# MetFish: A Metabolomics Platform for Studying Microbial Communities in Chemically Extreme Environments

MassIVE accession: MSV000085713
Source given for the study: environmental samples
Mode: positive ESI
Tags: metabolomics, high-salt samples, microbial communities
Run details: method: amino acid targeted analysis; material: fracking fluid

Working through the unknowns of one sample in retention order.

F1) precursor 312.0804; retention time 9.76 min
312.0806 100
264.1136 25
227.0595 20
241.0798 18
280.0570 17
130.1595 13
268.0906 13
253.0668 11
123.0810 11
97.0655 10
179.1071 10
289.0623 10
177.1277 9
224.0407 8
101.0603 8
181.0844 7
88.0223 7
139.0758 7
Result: Mass differences fit CO2 to 268.0906. Low-mass fragments fit 101.0603 C5H9O2+, 97.0655 C6H9O+.

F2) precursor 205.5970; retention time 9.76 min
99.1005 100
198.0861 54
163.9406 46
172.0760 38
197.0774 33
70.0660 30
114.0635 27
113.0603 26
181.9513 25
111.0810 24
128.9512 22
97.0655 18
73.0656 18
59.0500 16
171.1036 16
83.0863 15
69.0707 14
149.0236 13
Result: Unknown.

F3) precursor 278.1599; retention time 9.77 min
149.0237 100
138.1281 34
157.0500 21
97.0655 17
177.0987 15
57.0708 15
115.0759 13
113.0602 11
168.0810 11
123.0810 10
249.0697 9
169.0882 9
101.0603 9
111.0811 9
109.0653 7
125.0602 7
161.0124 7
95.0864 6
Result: Tentative composition C12H24NO6+. Another ion of the same compound would help confirm this. (p = 0.79).
Peak formulas, by exact mass: 149.0237 C8H5O3+; 138.1281 C9H16N+; 125.0602 C7H9O2+; 123.0810 C8H11O+; 115.0759 C6H11O2+; 113.0602 C6H9O2+; 111.0811 C7H11O+; 109.0653 C7H9O+; 101.0603 C5H9O2+; 97.0655 C6H9O+; 95.0864 C7H11+; 57.0708 C4H9+

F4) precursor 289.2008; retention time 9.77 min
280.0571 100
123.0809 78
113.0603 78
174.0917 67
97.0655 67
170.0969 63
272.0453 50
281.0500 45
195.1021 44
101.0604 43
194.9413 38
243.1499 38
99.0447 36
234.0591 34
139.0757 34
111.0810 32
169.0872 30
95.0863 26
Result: Low-mass fragments fit 113.0603 C6H9O2+, 111.0810 C7H11O+, 101.0604 C5H9O2+, 99.0447 C5H7O2+, 97.0655 C6H9O+, 95.0863 C7H11+.

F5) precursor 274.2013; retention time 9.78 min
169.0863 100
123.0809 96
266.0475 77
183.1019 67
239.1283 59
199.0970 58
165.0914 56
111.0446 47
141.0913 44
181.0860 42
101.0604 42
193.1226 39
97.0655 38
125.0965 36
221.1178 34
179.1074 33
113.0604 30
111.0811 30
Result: The ion is C14H28NO4+. (p = 0.93).
Peak formulas, by exact mass: 193.1226 C12H17O2+; 179.1074 C11H15O2+; 141.0913 C8H13O2+; 125.0965 C8H13O+; 123.0809 C8H11O+; 113.0604 C6H9O2+; 111.0811 C7H11O+; 111.0446 C6H7O2+; 101.0604 C5H9O2+; 97.0655 C6H9O+

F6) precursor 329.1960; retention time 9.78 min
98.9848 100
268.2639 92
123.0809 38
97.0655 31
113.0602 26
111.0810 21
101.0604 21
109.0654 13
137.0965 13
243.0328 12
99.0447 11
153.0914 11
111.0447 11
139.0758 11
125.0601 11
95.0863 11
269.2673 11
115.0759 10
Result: Tentative composition C17H29O6+. (p = 0.52).
Peak formulas, by exact mass: 153.0914 C9H13O2+; 139.0758 C8H11O2+; 137.0965 C9H13O+; 125.0601 C7H9O2+; 123.0809 C8H11O+; 115.0759 C6H11O2+; 113.0602 C6H9O2+; 111.0810 C7H11O+; 111.0447 C6H7O2+; 109.0654 C7H9O+; 101.0604 C5H9O2+; 99.0447 C5H7O2+; 97.0655 C6H9O+; 95.0863 C7H11+

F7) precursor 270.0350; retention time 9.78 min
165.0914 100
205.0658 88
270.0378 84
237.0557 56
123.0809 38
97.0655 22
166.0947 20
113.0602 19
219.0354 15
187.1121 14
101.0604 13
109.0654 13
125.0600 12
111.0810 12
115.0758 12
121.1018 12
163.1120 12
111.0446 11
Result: Ranked ion formulas (unconfirmed): C12H13ClNO2S+, score 0.67. The first would be C12H12ClNO2S as [M+H]+. Assuming C12H13ClNO2S+: assigned ions: 165.0914 C10H13O2+, 125.0600 C7H9O2+, 123.0809 C8H11O+, 121.1018 C9H13+, 115.0758 C6H11O2+, 113.0602 C6H9O2+, 111.0810 C7H11O+, 111.0446 C6H7O2+, 109.0654 C7H9O+, 101.0604 C5H9O2+, 97.0655 C6H9O+.

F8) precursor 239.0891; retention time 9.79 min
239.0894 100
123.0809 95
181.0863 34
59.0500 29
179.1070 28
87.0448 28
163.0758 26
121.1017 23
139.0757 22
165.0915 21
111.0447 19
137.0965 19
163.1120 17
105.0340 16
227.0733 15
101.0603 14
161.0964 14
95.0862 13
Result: Tentative composition C10H16NaO5+. Another ion of the same compound would help confirm this. (p = 0.88).
Peak formulas, by exact mass: 239.0894 C10H16NaO5+ precursor; 181.0863 C10H13O3+; 165.0915 C10H13O2+; 163.0758 C10H11O2+; 139.0757 C8H11O2+; 137.0965 C9H13O+; 123.0809 C8H11O+; 121.1017 C9H13+; 111.0447 C6H7O2+; 105.0340 C7H5O+; 101.0603 C5H9O2+; 95.0862 C7H11+; 87.0448 C4H7O2+; 59.0500 C3H7O+

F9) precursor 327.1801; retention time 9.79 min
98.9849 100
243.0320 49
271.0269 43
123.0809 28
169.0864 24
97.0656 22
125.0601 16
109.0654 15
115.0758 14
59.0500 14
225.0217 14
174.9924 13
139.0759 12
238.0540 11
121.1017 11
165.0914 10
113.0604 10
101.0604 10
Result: Tentatively 8-Cyclopentyl-1,3-dipropylxanthine, CCCn1c(=O)c2nc(C3CCCC3)[nH]c2n(CCC)c1=O (C16H24N4O2, [M+Na]+). (p = 0.62).
Candidates for C16H24N4O2 [M+Na]+, with the chance of each: 8-Cyclopentyl-1,3-dipropylxanthine, CCCn1c(=O)c2nc(C3CCCC3)[nH]c2n(CCC)c1=O (0.62); not listed (0.38)
Peak formulas, by exact mass: 165.0914 C10H13O2+; 139.0759 C8H11O2+; 125.0601 C7H9O2+; 123.0809 C8H11O+; 121.1017 C9H13+; 115.0758 C6H11O2+; 113.0604 C6H9O2+; 109.0654 C7H9O+; 101.0604 C5H9O2+; 97.0656 C6H9O+; 59.0500 C3H7O+

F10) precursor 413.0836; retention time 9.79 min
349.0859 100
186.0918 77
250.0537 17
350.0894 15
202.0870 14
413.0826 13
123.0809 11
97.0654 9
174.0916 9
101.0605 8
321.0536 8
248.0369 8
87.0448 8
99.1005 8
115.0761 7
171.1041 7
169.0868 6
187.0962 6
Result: Low-mass fragments fit 123.0809 C8H11O+, 115.0761 C6H11O2+, 101.0605 C5H9O2+, 97.0654 C6H9O+, 87.0448 C4H7O2+.

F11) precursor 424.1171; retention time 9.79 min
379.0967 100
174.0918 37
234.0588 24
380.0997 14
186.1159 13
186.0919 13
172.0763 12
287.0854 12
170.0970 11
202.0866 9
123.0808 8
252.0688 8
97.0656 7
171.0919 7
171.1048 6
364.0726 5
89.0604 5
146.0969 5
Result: Mass differences fit CH3NO to 379.0967. Low-mass fragments fit 123.0808 C8H11O+, 97.0656 C6H9O+. Ranked ion formulas (unconfirmed): C18H22N3O7S+, score 0.18.

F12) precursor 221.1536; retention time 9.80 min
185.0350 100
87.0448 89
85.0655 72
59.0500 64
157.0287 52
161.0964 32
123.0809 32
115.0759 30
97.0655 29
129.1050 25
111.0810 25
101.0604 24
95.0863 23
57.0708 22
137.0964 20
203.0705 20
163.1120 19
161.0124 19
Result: The ion is C14H21O2+. (p = 0.96).
Candidates for C14H20O2 [M+H]+, with the chance of each: 3,5-Di-tert-butyl-o-benzoquinone, CC(C)(C)C1=CC(=O)C(=O)C(C(C)(C)C)=C1 (0.38); not listed (0.62)
Peak formulas, by exact mass: 163.1120 C11H15O+; 161.0964 C11H13O+; 137.0964 C9H13O+; 123.0809 C8H11O+; 115.0759 C6H11O2+; 111.0810 C7H11O+; 101.0604 C5H9O2+; 97.0655 C6H9O+; 95.0863 C7H11+; 87.0448 C4H7O2+; 85.0655 C5H9O+; 59.0500 C3H7O+; 57.0708 C4H9+

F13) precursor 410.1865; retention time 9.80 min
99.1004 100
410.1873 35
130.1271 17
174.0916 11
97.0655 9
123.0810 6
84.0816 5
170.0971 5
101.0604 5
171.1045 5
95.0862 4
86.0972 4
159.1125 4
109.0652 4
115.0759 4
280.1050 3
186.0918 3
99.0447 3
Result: Low-mass fragments fit 123.0810 C8H11O+, 97.0655 C6H9O+.

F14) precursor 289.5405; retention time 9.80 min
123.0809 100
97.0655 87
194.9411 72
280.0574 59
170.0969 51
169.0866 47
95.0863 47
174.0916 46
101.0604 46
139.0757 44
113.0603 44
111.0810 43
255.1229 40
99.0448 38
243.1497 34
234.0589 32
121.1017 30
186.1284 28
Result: Not annotated.

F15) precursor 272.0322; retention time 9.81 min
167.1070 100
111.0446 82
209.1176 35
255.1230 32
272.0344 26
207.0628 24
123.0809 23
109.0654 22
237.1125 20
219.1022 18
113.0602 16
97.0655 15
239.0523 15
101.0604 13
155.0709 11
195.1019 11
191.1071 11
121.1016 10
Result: Low-mass fragments fit 155.0709 C8H11O3+, 123.0809 C8H11O+, 113.0602 C6H9O2+, 111.0446 C6H7O2+, 109.0654 C7H9O+, 101.0604 C5H9O2+, 97.0655 C6H9O+.

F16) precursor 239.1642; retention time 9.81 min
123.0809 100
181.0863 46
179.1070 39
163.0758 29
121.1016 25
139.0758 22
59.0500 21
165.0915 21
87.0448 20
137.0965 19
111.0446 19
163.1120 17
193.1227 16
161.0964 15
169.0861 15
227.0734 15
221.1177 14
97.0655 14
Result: Tentative composition C14H23O3+. (p = 0.90).
Peak formulas, by exact mass: 193.1227 C12H17O2+; 181.0863 C10H13O3+; 179.1070 C11H15O2+; 169.0861 C9H13O3+; 165.0915 C10H13O2+; 163.1120 C11H15O+; 161.0964 C11H13O+; 139.0758 C8H11O2+; 137.0965 C9H13O+; 123.0809 C8H11O+; 121.1016 C9H13+; 111.0446 C6H7O2+; 97.0655 C6H9O+; 87.0448 C4H7O2+; 59.0500 C3H7O+

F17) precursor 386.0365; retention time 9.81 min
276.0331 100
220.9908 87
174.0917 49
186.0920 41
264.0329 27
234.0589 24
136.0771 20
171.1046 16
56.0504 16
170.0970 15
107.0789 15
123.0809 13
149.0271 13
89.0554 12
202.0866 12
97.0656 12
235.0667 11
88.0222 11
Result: Low-mass fragments fit 136.0771 C8H10NO+, 123.0809 C8H11O+, 97.0656 C6H9O+, 56.0504 C3H6N+. Often a marker: 136.0771 (tyrosine immonium); isomers are possible. Ranked ion formulas (unconfirmed): C15H16NO7S2+, score 0.15; C18H13ClN3O3S+, score 0.11.

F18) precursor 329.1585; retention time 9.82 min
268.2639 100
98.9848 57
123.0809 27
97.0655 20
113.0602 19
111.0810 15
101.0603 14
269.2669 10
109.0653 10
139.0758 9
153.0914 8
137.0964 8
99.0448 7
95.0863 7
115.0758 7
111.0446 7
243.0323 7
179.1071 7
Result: Low-mass fragments fit 123.0809 C8H11O+, 115.0758 C6H11O2+, 113.0602 C6H9O2+, 111.0810 C7H11O+, 111.0446 C6H7O2+, 109.0653 C7H9O+, 101.0603 C5H9O2+, 99.0448 C5H7O2+, 97.0655 C6H9O+, 95.0863 C7H11+.

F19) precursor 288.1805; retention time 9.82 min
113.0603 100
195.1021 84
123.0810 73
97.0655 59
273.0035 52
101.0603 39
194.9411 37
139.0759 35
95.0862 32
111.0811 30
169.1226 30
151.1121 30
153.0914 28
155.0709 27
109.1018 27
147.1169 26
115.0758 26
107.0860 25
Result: Likely formula C14H22O5 ([M+NH4]+, ion C14H26NO5+). (p = 0.87).
Peak formulas, by exact mass: 195.1021 C11H15O3+; 169.1226 C10H17O2+; 155.0709 C8H11O3+; 153.0914 C9H13O2+; 151.1121 C10H15O+; 147.1169 C11H15+; 139.0759 C8H11O2+; 123.0810 C8H11O+; 115.0758 C6H11O2+; 113.0603 C6H9O2+; 111.0811 C7H11O+; 109.1018 C8H13+; 107.0860 C8H11+; 101.0603 C5H9O2+; 97.0655 C6H9O+; 95.0862 C7H11+

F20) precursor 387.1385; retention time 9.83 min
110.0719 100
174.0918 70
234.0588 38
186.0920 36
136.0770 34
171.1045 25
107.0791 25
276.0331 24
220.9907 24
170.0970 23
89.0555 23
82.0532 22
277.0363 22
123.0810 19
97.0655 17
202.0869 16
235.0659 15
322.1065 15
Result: Low-mass fragments fit 136.0770 C8H10NO+, 123.0810 C8H11O+, 110.0719 C5H8N3+, 97.0655 C6H9O+. Often a marker: 136.0770 (tyrosine immonium), 110.0719 (histidine immonium); isomers are possible.

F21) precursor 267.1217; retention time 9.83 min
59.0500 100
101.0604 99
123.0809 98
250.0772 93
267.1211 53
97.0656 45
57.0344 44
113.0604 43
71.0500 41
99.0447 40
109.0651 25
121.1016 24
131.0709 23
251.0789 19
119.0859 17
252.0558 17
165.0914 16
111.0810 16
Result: Low-mass fragments fit 131.0709 C6H11O3+, 123.0809 C8H11O+, 121.1016 C9H13+, 119.0859 C9H11+, 113.0604 C6H9O2+, 111.0810 C7H11O+, 109.0651 C7H9O+, 101.0604 C5H9O2+, 99.0447 C5H7O2+, 97.0656 C6H9O+, 71.0500 C4H7O+, 59.0500 C3H7O+, 57.0344 C3H5O+.

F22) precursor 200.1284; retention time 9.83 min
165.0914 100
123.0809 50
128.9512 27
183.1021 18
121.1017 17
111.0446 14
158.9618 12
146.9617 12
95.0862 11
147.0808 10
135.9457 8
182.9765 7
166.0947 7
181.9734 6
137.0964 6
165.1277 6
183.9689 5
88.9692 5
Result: Tentative composition C10H18NO3+. The call may need more than this one scan. (p = 0.68).
Peak formulas, by exact mass: 183.1021 C10H15O3+; 165.0914 C10H13O2+; 147.0808 C10H11O+; 137.0964 C9H13O+; 123.0809 C8H11O+; 121.1017 C9H13+; 111.0446 C6H7O2+; 95.0862 C7H11+

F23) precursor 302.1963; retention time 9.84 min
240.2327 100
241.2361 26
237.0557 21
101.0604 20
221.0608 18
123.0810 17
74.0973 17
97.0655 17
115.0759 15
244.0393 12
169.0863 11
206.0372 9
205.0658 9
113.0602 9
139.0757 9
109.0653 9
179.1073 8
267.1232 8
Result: Likely formula C15H24O5 ([M+NH4]+, ion C15H28NO5+). Some main peaks are unassigned, so the spectrum may be mixed.

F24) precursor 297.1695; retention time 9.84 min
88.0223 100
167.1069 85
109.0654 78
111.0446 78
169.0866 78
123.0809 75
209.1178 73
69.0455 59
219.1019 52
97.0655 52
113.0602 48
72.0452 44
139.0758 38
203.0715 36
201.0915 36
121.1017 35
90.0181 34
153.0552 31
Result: Low-mass fragments fit 153.0552 C8H9O3+, 123.0809 C8H11O+, 121.1017 C9H13+, 113.0602 C6H9O2+, 111.0446 C6H7O2+, 109.0654 C7H9O+, 97.0655 C6H9O+, 72.0452 C3H6NO+, 69.0455 C3H5N2+.

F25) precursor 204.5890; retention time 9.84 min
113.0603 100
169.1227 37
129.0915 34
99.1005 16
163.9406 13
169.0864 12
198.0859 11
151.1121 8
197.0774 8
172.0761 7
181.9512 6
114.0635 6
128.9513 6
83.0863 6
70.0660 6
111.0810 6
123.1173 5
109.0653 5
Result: No confident match or formula.
